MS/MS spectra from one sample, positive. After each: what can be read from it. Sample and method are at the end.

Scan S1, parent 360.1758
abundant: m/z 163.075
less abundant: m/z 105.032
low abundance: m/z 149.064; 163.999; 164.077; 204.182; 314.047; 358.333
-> Likely Di(propylene glycol) dibenzoate, CC(COCC(C)OC(=O)c1ccccc1)OC(=O)c1ccccc1 or a close isomer (C20H22O5, [M+NH4]+). Class: Benzene and substituted derivatives. A better scan would help confirm this. Estimated probability 0.78. RT = 458 s.
Structure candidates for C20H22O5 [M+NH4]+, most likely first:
- Di(propylene glycol) dibenzoate, CC(COCC(C)OC(=O)c1ccccc1)OC(=O)c1ccccc1 0.46
- 2-(2-benzoyloxypropoxy)propyl benzoate, CC(COC(=O)c1ccccc1)OCC(C)OC(=O)c1ccccc1 0.19
- 2-(1-benzoyloxypropan-2-yloxy)propyl benzoate, CC(COC(=O)c1ccccc1)OC(C)COC(=O)c1ccccc1 0.09
- 3-(3-benzoyloxypropoxy)propyl benzoate, O=C(OCCCOCCCOC(=O)c1ccccc1)c1ccccc1 0.08
- none of these 0.18
Fragment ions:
- 163.075 = C10H11O2+

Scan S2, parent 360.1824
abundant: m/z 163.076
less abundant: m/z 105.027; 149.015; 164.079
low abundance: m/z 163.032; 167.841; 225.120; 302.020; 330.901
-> [M+NH4]+ of C20H22O5; a weak lead is Di(propylene glycol) dibenzoate, CC(COCC(C)OC(=O)c1ccccc1)OC(=O)c1ccccc1 or something close to it. A better scan would help confirm this. Estimated probability 0.60. RT = 491 s.
Structure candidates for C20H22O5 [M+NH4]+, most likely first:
- Di(propylene glycol) dibenzoate, CC(COCC(C)OC(=O)c1ccccc1)OC(=O)c1ccccc1 0.26
- 2-(2-benzoyloxypropoxy)propyl benzoate, CC(COC(=O)c1ccccc1)OCC(C)OC(=O)c1ccccc1 0.09
- 2-(1-benzoyloxypropan-2-yloxy)propyl benzoate, CC(COC(=O)c1ccccc1)OC(C)COC(=O)c1ccccc1 0.08
- 3-(3-benzoyloxypropoxy)propyl benzoate, O=C(OCCCOCCCOC(=O)c1ccccc1)c1ccccc1 0.06
- none of these 0.51
Fragment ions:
- 163.076 = C10H11O2+

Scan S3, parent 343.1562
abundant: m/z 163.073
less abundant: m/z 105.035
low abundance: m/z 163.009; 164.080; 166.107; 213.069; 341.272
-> Ion formula C20H23O5+; adduct and structure open. A better scan would help confirm this. Some main peaks are unassigned, so the spectrum may be mixed. RT = 503 s

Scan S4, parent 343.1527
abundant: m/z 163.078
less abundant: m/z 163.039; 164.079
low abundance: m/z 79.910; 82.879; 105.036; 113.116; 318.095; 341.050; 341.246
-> Ion formula C20H23O5+; adduct and structure open. A better scan would help confirm this. Some main peaks are unassigned, so the spectrum may be mixed. RT = 504 s

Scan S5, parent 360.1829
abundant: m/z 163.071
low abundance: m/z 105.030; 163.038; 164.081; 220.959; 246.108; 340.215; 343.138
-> Ion formula probably C20H26NO5+. A better scan would help confirm this. Some main peaks are unassigned, so the spectrum may be mixed. RT = 522 s

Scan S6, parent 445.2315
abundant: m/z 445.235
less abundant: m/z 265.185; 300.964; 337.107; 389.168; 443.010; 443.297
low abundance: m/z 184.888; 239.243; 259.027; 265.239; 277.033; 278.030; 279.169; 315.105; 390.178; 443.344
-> Ion formula probably C20H39NaO7P+. Another ion of the same compound would help confirm this. RT = 525 s

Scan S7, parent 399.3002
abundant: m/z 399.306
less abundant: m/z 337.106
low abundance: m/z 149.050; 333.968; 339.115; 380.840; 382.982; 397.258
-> Ion formula probably C28H40Na+. Another ion of the same compound would help confirm this. RT = 533 s

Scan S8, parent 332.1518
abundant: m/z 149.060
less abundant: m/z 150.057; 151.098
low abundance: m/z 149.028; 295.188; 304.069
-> Ion formula probably C18H22NO5+. A better scan would help confirm this. Estimated probability 0.89. RT = 547 s.
Structure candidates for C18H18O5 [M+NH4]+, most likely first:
- Diethylene glycol dibenzoate, O=C(OCCOCCOC(=O)c1ccccc1)c1ccccc1 0.30
- none of these 0.70
Fragment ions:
- 149.060 = C9H9O2+
- 150.057 = C8H8NO2+
- 151.098 = C6H15O4+

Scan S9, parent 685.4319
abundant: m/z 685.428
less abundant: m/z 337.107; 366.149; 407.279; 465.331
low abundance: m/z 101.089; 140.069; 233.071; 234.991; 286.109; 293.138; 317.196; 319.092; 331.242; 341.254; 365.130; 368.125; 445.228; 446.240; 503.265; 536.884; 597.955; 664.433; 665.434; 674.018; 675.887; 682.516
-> Ion formula probably C42H63NaO4P+. Another ion of the same compound would help confirm this. RT = 550 s

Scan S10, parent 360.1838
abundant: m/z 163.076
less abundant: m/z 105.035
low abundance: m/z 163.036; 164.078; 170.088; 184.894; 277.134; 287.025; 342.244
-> Likely Di(propylene glycol) dibenzoate, CC(COCC(C)OC(=O)c1ccccc1)OC(=O)c1ccccc1 or a close isomer (C20H22O5, [M+NH4]+). Class: Benzene and substituted derivatives. A better scan would help confirm this. Estimated probability 0.78. RT = 558 s.
Structure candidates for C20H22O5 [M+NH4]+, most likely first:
- Di(propylene glycol) dibenzoate, CC(COCC(C)OC(=O)c1ccccc1)OC(=O)c1ccccc1 0.46
- 2-(2-benzoyloxypropoxy)propyl benzoate, CC(COC(=O)c1ccccc1)OCC(C)OC(=O)c1ccccc1 0.19
- 2-(1-benzoyloxypropan-2-yloxy)propyl benzoate, CC(COC(=O)c1ccccc1)OC(C)COC(=O)c1ccccc1 0.09
- 3-(3-benzoyloxypropoxy)propyl benzoate, O=C(OCCCOCCCOC(=O)c1ccccc1)c1ccccc1 0.08
- none of these 0.18
Fragment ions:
- 105.035 = C7H5O+
- 163.076 = C10H11O2+

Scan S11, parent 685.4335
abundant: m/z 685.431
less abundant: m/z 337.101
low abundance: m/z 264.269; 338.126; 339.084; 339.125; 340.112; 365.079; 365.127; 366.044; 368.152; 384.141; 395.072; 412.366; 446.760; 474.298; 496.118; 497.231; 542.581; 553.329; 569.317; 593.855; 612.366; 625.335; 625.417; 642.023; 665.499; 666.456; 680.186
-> Ion formula probably C42H63NaO4P+. Another ion of the same compound would help confirm this. RT = 576 s

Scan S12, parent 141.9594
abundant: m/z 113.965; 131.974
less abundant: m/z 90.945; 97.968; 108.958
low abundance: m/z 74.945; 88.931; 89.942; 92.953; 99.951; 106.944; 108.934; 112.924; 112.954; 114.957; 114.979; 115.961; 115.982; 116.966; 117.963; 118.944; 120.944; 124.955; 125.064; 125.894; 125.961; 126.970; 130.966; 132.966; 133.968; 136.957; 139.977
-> Reads as inorganic or metal-containing ion. Estimated probability 0.80. RT = 599 s

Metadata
Acquired on: maXis
Method: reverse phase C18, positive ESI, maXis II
Run type: blank
Dataset: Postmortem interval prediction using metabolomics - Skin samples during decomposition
